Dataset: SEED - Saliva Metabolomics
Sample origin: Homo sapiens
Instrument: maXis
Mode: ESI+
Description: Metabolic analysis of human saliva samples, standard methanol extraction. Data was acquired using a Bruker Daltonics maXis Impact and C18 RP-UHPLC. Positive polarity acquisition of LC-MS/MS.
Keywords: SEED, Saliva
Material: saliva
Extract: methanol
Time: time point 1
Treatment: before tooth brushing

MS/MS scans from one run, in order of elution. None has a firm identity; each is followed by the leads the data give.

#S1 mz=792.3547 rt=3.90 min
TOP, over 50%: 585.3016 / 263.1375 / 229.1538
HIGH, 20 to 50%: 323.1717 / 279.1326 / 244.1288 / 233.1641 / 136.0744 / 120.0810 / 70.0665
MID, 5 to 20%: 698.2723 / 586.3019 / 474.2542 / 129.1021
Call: By mass alone: 120.0810 C8H10N+. Often a marker: 120.0810 (phenylalanine immonium); isomers are possible. No confident formula. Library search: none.

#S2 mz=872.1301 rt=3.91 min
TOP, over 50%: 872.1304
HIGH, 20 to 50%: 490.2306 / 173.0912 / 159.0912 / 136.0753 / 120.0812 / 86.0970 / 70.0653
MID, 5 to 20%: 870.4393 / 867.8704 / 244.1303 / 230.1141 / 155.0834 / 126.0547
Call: By mass alone: 120.0812 C8H10N+, 86.0970 C5H12N+, 70.0653 C4H8N+. Often a marker: 120.0812 (phenylalanine immonium), 86.0970 (leucine or isoleucine immonium), 70.0653 (proline immonium); isomers are possible. No confident formula. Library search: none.

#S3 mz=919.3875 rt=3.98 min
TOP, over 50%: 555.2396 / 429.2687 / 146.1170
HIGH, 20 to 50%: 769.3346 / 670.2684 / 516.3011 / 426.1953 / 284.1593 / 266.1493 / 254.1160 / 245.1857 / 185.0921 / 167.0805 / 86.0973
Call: By mass alone: 86.0973 C5H12N+. Often a marker: 86.0973 (leucine or isoleucine immonium); isomers are possible. No confident formula. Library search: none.

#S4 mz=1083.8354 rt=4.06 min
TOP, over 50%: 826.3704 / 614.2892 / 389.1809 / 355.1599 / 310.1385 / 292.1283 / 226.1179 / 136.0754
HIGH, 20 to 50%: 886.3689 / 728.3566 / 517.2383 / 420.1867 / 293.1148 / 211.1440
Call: No confident formula. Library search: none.

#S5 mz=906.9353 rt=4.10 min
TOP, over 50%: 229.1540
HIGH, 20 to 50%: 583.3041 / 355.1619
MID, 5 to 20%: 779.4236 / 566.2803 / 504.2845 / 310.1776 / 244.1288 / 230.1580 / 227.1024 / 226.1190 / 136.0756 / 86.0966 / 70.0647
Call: By mass alone: 86.0966 C5H12N+, 70.0647 C4H8N+. No confident formula. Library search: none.

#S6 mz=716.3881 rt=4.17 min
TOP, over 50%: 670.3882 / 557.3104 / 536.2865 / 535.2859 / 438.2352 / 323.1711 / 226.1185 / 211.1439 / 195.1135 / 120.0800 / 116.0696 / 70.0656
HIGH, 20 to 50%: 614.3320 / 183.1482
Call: By mass alone: 70.0656 C4H8N+. Often a marker: 70.0656 (proline immonium); isomers are possible. No confident formula. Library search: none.

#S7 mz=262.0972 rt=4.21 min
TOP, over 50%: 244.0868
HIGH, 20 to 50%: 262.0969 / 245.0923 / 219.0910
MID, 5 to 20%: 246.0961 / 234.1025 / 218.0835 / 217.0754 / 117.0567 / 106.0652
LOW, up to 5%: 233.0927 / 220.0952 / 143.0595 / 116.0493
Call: Precursor loses H2O to 244.0868, CO to 234.1025, HNCO to 219.0910. By mass alone: 106.0652 C7H8N+. No confident formula. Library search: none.

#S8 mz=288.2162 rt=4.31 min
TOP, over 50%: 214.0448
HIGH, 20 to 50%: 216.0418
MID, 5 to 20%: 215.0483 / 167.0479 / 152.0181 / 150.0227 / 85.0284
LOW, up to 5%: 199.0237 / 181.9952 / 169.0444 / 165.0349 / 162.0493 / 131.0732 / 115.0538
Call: Tentative composition C15H30NO4+. Some main peaks are unassigned, so the spectrum may be mixed.

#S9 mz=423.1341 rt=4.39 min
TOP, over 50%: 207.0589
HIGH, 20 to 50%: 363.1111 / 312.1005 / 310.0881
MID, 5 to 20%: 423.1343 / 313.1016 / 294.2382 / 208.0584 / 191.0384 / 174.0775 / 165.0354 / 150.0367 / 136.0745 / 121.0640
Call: C21H24N2NaO4S+; most likely C21H24N2O4S as [M+Na]+. No structure assigned. Likely class: Benzothiazepines. This ion alone may not settle the call.
Peaks:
  423.1343 precursor
  310.0881 C16H17NNaO2S+ (loss of C5H7NO2)
  208.0584 C8H11NNaO4+
  207.0589 C10H11N2OS+
  191.0384 C7H11O4S+
  174.0775 C7H12NO4+
  165.0354 C7H10NaOS+
  150.0367 C8H8NS+
  136.0745 C6H11NNaO+

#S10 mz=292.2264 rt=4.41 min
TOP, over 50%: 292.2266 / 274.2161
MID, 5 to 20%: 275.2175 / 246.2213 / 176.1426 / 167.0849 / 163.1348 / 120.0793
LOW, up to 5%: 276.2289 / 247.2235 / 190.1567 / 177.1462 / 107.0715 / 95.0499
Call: C18H30NO2+; most likely C18H29NO2 as [M+H]+. No structure assigned. A better scan would help confirm this.
Peaks:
  292.2266 precursor
  274.2161 C18H28NO+ (loss of H2O)
  246.2213 C17H28N+ (loss of CH2O2)

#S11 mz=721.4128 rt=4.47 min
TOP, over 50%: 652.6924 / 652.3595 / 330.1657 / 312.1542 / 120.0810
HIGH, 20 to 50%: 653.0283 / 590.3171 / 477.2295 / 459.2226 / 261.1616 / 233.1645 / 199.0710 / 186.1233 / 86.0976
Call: By mass alone: 120.0810 C8H10N+. Often a marker: 120.0810 (phenylalanine immonium); isomers are possible. No confident formula. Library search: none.

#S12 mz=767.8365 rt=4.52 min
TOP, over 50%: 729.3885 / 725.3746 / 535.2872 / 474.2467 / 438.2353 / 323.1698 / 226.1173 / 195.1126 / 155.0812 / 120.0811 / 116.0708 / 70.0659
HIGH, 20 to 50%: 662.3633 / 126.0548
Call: By mass alone: 120.0811 C8H10N+, 116.0708 C5H10NO2+, 70.0659 C4H8N+. Often a marker: 120.0811 (phenylalanine immonium), 70.0659 (proline immonium); isomers are possible. No confident formula. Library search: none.

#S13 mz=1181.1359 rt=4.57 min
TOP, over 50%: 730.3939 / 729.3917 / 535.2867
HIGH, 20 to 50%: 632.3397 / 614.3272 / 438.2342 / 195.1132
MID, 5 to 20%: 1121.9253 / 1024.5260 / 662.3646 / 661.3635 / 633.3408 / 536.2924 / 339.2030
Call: No confident formula. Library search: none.

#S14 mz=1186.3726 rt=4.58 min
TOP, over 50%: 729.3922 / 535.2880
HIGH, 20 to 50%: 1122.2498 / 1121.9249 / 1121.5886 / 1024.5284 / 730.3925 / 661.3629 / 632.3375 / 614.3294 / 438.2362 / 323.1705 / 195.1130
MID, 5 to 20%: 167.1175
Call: No confident formula. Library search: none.

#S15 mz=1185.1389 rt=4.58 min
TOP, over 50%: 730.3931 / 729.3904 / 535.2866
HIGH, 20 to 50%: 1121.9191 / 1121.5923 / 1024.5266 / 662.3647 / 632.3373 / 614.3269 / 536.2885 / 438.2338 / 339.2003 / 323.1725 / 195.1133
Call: No confident formula. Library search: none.

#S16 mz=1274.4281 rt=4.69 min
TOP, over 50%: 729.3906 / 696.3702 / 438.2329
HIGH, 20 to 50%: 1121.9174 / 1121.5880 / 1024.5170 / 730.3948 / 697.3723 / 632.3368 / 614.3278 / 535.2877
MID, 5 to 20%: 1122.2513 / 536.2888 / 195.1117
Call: No confident formula. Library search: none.

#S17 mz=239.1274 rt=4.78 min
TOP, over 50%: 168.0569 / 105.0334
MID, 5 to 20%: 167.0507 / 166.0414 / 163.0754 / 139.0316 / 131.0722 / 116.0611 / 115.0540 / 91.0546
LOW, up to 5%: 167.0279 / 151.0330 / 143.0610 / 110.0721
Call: By mass alone: 91.0546 C7H7+. Candidate ion formulas, none certain: C13H19O4+, score 0.33. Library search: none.

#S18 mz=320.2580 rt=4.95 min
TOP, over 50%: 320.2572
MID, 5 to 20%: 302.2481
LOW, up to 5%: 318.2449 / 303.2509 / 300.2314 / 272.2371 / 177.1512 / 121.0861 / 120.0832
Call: Precursor loses H2O to 302.2481. Candidate ion formulas, none certain: C20H34NO2+, score 0.90. The first would be C20H33NO2 as [M+H]+. Assuming C20H34NO2+: fragments: 302.2481 C20H32NO+, 272.2371 C19H30N+. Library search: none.

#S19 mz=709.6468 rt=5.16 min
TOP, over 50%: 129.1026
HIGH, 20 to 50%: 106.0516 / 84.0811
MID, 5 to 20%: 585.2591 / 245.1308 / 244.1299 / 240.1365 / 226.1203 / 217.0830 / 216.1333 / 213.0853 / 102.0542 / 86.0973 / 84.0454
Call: By mass alone: 129.1026 C6H13N2O+, 86.0973 C5H12N+, 84.0811 C5H10N+, 84.0454 C4H6NO+. Often a marker: 86.0973 (leucine or isoleucine immonium), 84.0811 (lysine or pipecolate immonium); isomers are possible. No confident formula. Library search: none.

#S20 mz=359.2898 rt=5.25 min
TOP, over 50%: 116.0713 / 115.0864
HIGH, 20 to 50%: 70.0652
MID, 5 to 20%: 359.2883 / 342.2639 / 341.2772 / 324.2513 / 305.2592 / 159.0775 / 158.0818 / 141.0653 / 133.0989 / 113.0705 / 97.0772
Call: Tentatively 3-hydroxytetradecanoyl ornithine, CCCCCCCCCCCC(O)CC(=O)NC(CCCN)C(=O)O or a related isomer (C19H38N2O4, [M+H]+).
Peaks:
  359.2883 precursor
  342.2639 C19H36NO4+ (loss of NH3)
  305.2592 C19H33N2O+ (loss of 3 H2O)
  159.0775 C6H11N2O3+
  158.0818 C7H12NO3+
  141.0653 C6H9N2O2+
  116.0713 C5H10NO2+
  115.0864 C5H11N2O+
  113.0705 C5H9N2O+
  97.0772 C5H9N2+
  70.0652 C4H8N+
Structure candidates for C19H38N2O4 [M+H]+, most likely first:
  3-hydroxytetradecanoyl ornithine, CCCCCCCCCCCC(O)CC(=O)NC(CCCN)C(=O)O, p=0.68
  something else, p=0.32

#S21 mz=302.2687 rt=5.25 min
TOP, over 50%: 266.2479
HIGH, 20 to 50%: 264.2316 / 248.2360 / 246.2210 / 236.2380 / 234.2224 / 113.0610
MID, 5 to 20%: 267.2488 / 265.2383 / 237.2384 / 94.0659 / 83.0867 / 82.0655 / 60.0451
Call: Precursor loses 2 H2O to 266.2479, 3 H2O to 248.2360. By mass alone: 94.0659 C6H8N+, 82.0655 C5H8N+, 60.0451 C2H6NO+. No confident formula. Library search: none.

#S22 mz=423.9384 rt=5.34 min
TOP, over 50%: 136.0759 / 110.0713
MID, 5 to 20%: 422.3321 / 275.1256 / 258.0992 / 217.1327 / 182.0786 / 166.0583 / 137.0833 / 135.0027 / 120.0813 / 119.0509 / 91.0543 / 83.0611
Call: By mass alone: 136.0759 C8H10NO+, 120.0813 C8H10N+, 110.0713 C5H8N3+, 91.0543 C7H7+, 83.0611 C4H7N2+. Often a marker: 136.0759 (tyrosine immonium), 120.0813 (phenylalanine immonium), 110.0713 (histidine immonium); isomers are possible. No confident formula. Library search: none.

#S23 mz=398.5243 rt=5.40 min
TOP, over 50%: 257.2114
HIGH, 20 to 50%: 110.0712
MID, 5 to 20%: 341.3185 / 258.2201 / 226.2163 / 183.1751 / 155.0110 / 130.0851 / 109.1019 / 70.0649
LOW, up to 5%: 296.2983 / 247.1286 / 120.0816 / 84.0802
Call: By mass alone: 110.0712 C5H8N3+, 109.1019 C8H13+, 70.0649 C4H8N+. Often a marker: 110.0712 (histidine immonium); isomers are possible. No confident formula. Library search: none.

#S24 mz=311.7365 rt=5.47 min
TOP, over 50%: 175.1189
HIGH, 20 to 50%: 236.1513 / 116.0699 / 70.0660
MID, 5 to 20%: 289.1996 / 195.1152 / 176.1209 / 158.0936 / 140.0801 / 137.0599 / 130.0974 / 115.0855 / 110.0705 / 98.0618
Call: By mass alone: 70.0660 C4H8N+. Often a marker: 70.0660 (proline immonium); isomers are possible. No confident formula. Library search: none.

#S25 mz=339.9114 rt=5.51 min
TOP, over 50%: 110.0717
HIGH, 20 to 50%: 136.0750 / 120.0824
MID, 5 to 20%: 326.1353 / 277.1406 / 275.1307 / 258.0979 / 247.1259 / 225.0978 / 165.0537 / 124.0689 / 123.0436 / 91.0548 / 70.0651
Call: By mass alone: 91.0548 C7H7+, 70.0651 C4H8N+. No confident formula. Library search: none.

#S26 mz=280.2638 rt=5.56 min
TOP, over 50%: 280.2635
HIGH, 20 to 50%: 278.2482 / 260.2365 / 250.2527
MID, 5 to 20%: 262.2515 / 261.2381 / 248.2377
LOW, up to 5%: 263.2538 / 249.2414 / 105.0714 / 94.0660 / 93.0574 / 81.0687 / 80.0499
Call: Tentative composition C18H34NO+. This ion alone may not settle the call.

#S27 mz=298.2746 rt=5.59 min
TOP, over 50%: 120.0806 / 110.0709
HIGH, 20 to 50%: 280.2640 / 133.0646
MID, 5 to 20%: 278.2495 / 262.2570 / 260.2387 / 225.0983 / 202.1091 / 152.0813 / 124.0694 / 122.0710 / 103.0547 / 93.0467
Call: The ion is C18H36NO2+. Some main peaks are unassigned, so the spectrum may be mixed.

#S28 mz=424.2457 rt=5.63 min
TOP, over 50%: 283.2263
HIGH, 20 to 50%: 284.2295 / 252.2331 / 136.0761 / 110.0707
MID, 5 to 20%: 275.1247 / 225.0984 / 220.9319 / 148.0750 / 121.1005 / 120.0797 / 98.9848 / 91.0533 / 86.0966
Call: Probably LPE 14:1, C19H38NO7P, as [M+H]+.
Peaks:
  283.2263 C17H31O3+ (loss of C2H8NO4P)
  252.2331 C16H30NO+ (loss of C3H9O6P)
  136.0761 C8H10NO+
  98.9848 H4O4P+
  86.0966 C5H12N+

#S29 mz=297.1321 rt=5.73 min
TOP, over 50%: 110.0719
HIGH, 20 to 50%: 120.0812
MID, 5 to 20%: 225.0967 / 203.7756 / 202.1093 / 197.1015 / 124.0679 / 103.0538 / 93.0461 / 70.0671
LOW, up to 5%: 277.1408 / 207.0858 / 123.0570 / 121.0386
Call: By mass alone: 120.0812 C8H10N+, 103.0538 C8H7+. Often a marker: 120.0812 (phenylalanine immonium); isomers are possible. No confident formula. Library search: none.
